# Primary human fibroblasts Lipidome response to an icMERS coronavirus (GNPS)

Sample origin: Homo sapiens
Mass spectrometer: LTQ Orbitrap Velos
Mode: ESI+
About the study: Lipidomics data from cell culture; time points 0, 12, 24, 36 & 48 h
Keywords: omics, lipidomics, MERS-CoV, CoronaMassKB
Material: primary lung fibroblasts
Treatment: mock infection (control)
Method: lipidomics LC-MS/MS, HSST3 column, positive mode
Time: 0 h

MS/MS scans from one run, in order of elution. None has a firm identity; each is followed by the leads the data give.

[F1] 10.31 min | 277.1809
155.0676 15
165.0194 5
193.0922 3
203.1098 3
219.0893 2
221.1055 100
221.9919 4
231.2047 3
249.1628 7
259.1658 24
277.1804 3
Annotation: Composition C17H25O3+; not identified further. This scan alone may not settle the call. Much of the strong signal is not assigned to this ion.

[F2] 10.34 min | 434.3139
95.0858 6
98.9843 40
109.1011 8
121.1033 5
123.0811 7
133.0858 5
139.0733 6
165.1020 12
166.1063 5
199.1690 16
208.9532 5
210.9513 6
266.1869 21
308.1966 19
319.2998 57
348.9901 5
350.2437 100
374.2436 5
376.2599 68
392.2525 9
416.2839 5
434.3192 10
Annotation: Small ions: 123.0811 C8H11O+, 109.1011 C8H13+, 95.0858 C7H11+. No confident formula. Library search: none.

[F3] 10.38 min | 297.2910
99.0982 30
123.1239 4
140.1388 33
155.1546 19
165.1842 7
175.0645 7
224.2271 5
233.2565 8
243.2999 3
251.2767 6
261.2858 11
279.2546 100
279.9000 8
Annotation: Tentative composition C18H37N2O+.
Peak assignments: 155.1546 C9H19N2+

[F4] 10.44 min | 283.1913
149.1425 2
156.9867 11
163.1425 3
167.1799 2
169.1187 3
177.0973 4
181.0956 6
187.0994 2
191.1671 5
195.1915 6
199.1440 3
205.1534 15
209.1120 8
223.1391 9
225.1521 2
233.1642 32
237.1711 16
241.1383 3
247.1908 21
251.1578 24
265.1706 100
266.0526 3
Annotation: Tentative composition C16H27O4+. This scan alone may not settle the call. Much of the strong signal is not assigned to this ion.

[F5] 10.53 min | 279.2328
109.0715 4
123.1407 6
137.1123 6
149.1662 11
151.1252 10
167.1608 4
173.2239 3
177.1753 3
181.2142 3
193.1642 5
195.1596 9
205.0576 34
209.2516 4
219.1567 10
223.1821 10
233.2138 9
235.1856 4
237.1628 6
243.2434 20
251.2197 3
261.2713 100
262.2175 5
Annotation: Composition C18H31O2+; not identified further. This scan alone may not settle the call. Much of the strong signal is not assigned to this ion.

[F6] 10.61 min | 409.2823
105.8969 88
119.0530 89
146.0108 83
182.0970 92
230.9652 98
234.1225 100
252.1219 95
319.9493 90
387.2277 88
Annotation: Tentative composition C21H37N4O4+. This ion alone may not settle the call.

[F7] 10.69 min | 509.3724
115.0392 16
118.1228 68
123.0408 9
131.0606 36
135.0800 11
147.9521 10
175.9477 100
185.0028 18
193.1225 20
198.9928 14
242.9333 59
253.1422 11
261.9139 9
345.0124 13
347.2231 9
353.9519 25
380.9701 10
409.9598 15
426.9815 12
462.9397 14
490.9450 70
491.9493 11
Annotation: Small ions: 118.1228 C6H16NO+, 115.0392 C5H7O3+. No confident formula. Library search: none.

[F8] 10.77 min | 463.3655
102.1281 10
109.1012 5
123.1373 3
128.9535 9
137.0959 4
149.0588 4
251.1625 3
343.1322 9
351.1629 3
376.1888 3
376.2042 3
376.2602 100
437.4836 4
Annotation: Small ions: 109.1012 C8H13+, 102.1281 C6H16N+. Candidate ion formulas, none certain: C26H47N4O3+ (59% of fragment height). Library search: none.

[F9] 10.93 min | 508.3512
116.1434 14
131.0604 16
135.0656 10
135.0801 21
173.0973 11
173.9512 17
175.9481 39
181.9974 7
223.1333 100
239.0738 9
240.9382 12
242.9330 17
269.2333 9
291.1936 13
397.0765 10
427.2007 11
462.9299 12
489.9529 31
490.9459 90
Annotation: Small ions: 131.0604 C8H7N2+, 116.1434 C7H18N+. No confident formula. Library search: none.

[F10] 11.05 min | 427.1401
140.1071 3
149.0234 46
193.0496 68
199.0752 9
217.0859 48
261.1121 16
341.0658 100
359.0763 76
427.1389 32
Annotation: C23H23O8+; most likely C23H22O8 as [M+H]+. No structure assigned.
Peak assignments: 149.0234 C8H5O3+; 193.0496 C10H9O4+; 199.0752 C13H11O2+; 217.0859 C13H13O3+; 261.1121 C15H17O4+; 341.0658 C18H13O7+ loss of C5H10O; 359.0763 C18H15O8+ loss of C5H8; 427.1389 C23H23O8+ precursor

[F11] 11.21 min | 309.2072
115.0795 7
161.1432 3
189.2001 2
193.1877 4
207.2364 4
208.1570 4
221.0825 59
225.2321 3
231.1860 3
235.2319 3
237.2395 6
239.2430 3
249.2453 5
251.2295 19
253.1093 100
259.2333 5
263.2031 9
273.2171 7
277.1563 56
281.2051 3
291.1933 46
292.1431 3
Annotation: Composition C18H29O4+; not identified further. This scan alone may not settle the call. Much of the strong signal is not assigned to this ion.

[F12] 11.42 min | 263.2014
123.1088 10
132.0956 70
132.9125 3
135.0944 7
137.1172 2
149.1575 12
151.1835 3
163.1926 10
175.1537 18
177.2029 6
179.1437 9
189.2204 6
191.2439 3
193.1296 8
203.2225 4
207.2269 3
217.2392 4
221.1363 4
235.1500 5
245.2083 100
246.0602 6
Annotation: Composition C17H27O2+; not identified further. This scan alone may not settle the call. Much of the strong signal is not assigned to this ion.

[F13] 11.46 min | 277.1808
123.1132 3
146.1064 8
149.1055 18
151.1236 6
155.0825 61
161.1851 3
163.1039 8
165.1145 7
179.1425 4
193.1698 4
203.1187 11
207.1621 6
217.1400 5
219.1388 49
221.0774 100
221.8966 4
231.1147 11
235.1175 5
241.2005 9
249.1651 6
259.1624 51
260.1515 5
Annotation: Composition C17H25O3+; not identified further. This scan alone may not settle the call. Much of the strong signal is not assigned to this ion.

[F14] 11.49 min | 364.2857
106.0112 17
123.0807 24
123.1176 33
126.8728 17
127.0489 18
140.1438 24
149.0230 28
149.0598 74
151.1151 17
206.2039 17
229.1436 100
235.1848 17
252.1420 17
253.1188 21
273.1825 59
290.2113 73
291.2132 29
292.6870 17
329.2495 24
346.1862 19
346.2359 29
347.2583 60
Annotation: Tentative composition C22H38NO3+.

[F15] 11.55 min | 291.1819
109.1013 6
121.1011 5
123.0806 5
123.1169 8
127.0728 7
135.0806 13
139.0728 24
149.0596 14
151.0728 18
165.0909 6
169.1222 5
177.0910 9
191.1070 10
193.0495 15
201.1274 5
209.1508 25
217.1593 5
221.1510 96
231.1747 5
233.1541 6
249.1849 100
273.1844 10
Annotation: Tentative composition C14H27O6+. This spectrum alone may not be enough to confirm it. Much of the strong signal is not assigned to this ion.

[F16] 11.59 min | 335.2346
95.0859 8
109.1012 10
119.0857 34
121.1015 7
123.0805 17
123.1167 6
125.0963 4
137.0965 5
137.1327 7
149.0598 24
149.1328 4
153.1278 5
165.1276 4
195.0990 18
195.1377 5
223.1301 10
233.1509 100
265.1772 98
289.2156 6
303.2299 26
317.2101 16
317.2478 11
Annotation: Small ions: 137.1327 C10H17+, 123.1167 C9H15+, 121.1015 C9H13+, 119.0857 C9H11+, 109.1012 C8H13+, 95.0859 C7H11+. No confident formula. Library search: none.

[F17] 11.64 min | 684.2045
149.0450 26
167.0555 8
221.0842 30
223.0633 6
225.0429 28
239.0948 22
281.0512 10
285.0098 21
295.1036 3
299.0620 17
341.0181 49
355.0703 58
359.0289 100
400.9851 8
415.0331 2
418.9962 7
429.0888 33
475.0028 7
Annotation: Reads as siloxane background ion.

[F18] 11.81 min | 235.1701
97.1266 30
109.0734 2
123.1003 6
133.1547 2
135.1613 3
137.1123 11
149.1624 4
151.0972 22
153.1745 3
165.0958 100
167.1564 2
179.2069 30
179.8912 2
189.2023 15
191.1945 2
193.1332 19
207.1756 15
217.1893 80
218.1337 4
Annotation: Composition C15H23O2+; not identified further. This scan alone may not settle the call. Much of the strong signal is not assigned to this ion.

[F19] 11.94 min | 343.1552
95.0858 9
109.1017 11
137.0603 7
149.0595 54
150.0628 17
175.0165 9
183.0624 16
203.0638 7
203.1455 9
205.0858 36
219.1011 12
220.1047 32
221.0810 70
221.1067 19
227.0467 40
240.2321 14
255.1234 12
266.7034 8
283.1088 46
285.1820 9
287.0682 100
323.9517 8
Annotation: Reads as calcium adduct ion (CaC14H27N2O5+).

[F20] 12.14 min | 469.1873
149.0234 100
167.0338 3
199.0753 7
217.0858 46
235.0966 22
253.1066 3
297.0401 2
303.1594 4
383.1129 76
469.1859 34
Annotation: Tentative composition C26H29O8+.
Peak assignments: 149.0234 C8H5O3+; 199.0753 C13H11O2+; 217.0858 C13H13O3+; 235.0966 C13H15O4+; 303.1594 C18H23O4+; 383.1129 C21H19O7+ loss of C5H10O; 469.1859 C26H29O8+ precursor

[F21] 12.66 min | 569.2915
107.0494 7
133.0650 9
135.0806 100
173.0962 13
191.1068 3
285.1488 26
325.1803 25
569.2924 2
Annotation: Tentatively CC(C)(c1ccc(O)cc1)c1ccc(OCC(O)COc2ccc(C(C)(C)c3ccc(OCC4CO4)cc3)cc2)cc1 or a related isomer (C36H40O6, [M+H]+). Likely class: Benzene and substituted derivatives.
Candidates for C36H40O6 [M+H]+, with the chance of each: CC1(C)c2ccc(cc2)OCC(O)COc2ccc(cc2)C(C)(C)c2ccc(cc2)OCC(O)COc2ccc1cc2, p=30%; CC(C)(c1ccc(O)cc1)c1ccc(OCC(O)COc2ccc(C(C)(C)c3ccc(OCC4CO4)cc3)cc2)cc1, p=25%; other, p=45%
Peak assignments: 107.0494 C7H7O+; 133.0650 C9H9O+; 135.0806 C9H11O+; 173.0962 C12H13O+; 285.1488 C18H21O3+; 325.1803 C21H25O3+; 569.2924 C36H41O6+ precursor

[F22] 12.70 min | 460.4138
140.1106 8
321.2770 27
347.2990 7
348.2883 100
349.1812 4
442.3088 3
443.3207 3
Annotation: Candidate ion formulas, none certain: C30H54NO2+ (56% of fragment height). If right, neutral C30H53NO2, [M+H]+. If C30H54NO2+: main product ions: 348.2883 C22H38NO2+, 321.2770 C21H37O2+. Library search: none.
